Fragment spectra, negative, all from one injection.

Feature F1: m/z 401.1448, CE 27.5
• 59.014   100 C2H3O2-
• 71.014   10 C3H3O2-
• 89.024   8 C3H5O3-
• 123.045   7 C7H7O2-
• 146.037   14 C9H6O2-•
• 161.060   5 C10H9O2-
• 164.048   9
• 179.071   42 C10H11O3-
ID: [M+CH3COO]- of C16H22O8; a weak lead is coniferin, COc1cc(C=CCO)ccc1OC1OC(CO)C(O)C(O)C1O or something close to it. Likely class: Organooxygen compounds. Estimated probability 0.64.
Chance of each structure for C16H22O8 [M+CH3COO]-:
- coniferin, COc1cc(C=CCO)ccc1OC1OC(CO)C(O)C(O)C1O: 0.64
- COc1ccc(C=CCO)cc1OC1OC(CO)C(O)C(O)C1O: 0.03
- other: 0.33

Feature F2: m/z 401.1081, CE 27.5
• 57.034   8 C3H5O-
• 59.014   33 C2H3O2-
• 71.014   21 C3H3O2-
• 85.030   5 C4H5O2-
• 89.024   23 C3H5O3-
• 99.009   5 C4H3O3-
• 101.024   6 C4H5O3-
• 107.050   10 C7H7O-
• 111.045   7 C6H7O2-
• 125.024   100 C6H5O3-
• 149.024   8 C8H5O3-
• 179.035   7 C9H7O4-
• 179.107   5 C11H15O2-
• 191.056   8 C7H11O6-
• 233.066   7 C9H13O7- (C8H8O4 lost)
• 239.056   33 C11H11O6- (C6H10O5 lost)
• 293.087   8 C11H17O9- (C6H4O2 lost)
• 401.112   4 C17H21O11- precursor
ID: Tentative composition C17H21O11-. Estimated probability 0.63.

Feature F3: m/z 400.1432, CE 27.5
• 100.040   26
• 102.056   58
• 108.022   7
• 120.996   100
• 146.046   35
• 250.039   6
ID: Formula candidates: C18H26NO7S- (score 0.48, explains 87%). Low-mass fragments fit 102.056 C4H8NO2-, 100.040 C4H6NO2-.

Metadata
Source given for the study: Salix chienii
Mass spectrometer: Q Exactive
Study: Reference metabolome of Salix chienii, several tissues, redundant spectra removed
